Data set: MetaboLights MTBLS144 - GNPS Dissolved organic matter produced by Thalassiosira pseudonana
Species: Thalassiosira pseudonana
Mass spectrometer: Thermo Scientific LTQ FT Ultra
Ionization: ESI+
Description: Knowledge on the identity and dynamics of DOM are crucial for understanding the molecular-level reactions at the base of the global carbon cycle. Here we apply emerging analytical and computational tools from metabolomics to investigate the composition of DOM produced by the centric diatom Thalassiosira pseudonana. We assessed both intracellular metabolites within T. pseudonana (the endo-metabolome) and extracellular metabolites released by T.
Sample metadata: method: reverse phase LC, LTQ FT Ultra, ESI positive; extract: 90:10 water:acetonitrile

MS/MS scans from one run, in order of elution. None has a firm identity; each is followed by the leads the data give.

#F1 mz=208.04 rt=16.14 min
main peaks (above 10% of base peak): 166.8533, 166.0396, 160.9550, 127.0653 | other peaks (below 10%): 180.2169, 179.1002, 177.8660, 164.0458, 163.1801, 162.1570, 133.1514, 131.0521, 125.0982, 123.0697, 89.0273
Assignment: Likely inorganic or metal-containing ion. This scan alone may not settle the call.

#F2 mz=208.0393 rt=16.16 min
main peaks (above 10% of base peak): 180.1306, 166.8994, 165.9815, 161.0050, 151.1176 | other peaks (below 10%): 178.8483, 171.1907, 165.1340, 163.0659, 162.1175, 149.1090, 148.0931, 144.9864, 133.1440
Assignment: Likely inorganic or metal-containing ion. This scan alone may not settle the call.

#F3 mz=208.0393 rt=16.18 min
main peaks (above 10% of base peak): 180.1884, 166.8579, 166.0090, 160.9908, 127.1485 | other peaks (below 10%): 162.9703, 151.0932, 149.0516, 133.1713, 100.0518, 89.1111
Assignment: Likely inorganic or metal-containing ion. This scan alone may not settle the call.

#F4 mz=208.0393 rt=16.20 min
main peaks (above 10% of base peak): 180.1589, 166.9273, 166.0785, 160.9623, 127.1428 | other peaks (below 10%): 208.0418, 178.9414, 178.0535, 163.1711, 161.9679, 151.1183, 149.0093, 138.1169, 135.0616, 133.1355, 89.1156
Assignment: Likely inorganic or metal-containing ion. This scan alone may not settle the call.

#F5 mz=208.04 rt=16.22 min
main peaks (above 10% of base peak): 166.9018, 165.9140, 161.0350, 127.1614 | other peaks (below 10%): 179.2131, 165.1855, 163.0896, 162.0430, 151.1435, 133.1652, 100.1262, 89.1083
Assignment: Likely inorganic or metal-containing ion. This scan alone may not settle the call.

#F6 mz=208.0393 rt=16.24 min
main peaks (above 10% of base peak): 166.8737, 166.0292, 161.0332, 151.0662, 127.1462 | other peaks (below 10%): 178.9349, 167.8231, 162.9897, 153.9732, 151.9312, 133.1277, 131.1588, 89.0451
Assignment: Likely inorganic or metal-containing ion. This scan alone may not settle the call.

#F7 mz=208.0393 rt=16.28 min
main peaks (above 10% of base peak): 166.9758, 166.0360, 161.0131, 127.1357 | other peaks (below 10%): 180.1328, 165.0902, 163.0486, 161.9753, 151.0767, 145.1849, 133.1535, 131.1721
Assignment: Likely inorganic or metal-containing ion. This scan alone may not settle the call.

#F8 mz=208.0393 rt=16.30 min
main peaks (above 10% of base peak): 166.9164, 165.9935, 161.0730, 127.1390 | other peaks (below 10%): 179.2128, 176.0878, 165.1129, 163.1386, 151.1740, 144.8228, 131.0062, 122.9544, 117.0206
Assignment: Likely inorganic or metal-containing ion. This scan alone may not settle the call.
